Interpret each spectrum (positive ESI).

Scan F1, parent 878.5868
strong (>30%): 146.984 [C4H4O4P+] 627.537 751.521 810.600 811.601
medium (5-30%): 164.996 184.075 467.254 605.474 605.546 606.534 625.522 628.534 749.514 751.453 [C39H69NaO10P+] 752.530 753.542 808.568 809.599 811.456 812.590
weak (<5%): 305.976 752.455
Assignment: Best ion formula, uncertain: C47H86NNaO10P+. This ion alone may not settle the call. Elutes at 531 s.

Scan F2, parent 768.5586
strong (>30%): 184.074
medium (5-30%): 146.983 [C4H4O4P+] 164.010 [C4H7NO4P+] 308.288 584.536 627.529 708.532 [C41H75NO6P+ (C2H4O2 lost)] 768.559 [C43H79NO8P+ (precursor)]
weak (<5%): 585.535 [C36H74O3P+] 709.508
Assignment: Best ion formula, uncertain: C43H79NO8P+. Elutes at 519 s.

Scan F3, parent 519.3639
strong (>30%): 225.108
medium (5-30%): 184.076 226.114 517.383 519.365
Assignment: Formula candidates: C26H51N2O8+ (88% of fragment height). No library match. Elutes at 506 s.

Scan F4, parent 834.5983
strong (>30%): 184.074
medium (5-30%): 146.983 [C4H4O4P+] 649.517 650.517 651.529 773.512 774.521 775.516 832.582 834.597 [C48H85NO8P+ (precursor)]
Assignment: C48H85NO8P+; most likely C48H84NO8P as [M+H]+. No structure assigned. Class: Glycerophospholipids. Elutes at 525 s.

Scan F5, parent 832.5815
strong (>30%): 146.983 [C4H4O4P+] 184.074
medium (5-30%): 649.518 650.526 651.525 773.506 [C43H75NaO8P+ (C3H9N lost)] 832.588 [C46H84NNaO8P+ (precursor)]
weak (<5%): 185.079 774.512 775.531 [C43H77NaO8P+ (C3H7N lost)]
Assignment: Best ion formula, uncertain: C46H84NNaO8P+. Elutes at 523 s.

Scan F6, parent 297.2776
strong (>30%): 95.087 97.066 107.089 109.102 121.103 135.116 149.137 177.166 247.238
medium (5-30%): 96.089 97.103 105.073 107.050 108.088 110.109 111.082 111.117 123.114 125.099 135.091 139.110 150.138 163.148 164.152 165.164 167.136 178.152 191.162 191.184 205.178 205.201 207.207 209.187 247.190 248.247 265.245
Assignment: Best ion formula, uncertain: C19H37O2+. This scan alone may not settle the call. Much of the strong signal is not assigned to this ion. Elutes at 502 s.

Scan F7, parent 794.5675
strong (>30%): 146.983 [C4H4O4P+] 184.074
medium (5-30%): 185.078 589.518 [C38H69O4+] 591.534 [C38H71O4+] 611.499 612.502 613.516 735.492 [C42H72O8P+ (C3H9N lost)] 736.495 [C41H71NO8P+ (C4H10 lost)] 737.508 [C42H74O8P+ (C3H7N lost)] 794.568 [C45H81NO8P+ (precursor)]
weak (<5%): 614.517 738.504 [C41H73NO8P+ (C4H8 lost)]
Assignment: C45H81NO8P+; most likely C45H80NO8P as [M+H]+. No structure assigned. This scan alone may not settle the call. Elutes at 507 s.

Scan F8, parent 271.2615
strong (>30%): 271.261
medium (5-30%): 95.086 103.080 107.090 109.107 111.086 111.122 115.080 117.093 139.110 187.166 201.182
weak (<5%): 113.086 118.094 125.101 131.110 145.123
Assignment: Best ion formula, uncertain: C17H35O2+. Elutes at 497 s.

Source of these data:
Source given for the study: animalia
MS platform: maXis
Preparation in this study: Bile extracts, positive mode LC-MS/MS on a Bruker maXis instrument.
Material: bile
Method: positive mode LC-MS/MS, maXis
Data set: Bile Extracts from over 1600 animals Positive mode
Keywords: Bile Acids, Animals, Bile Salts
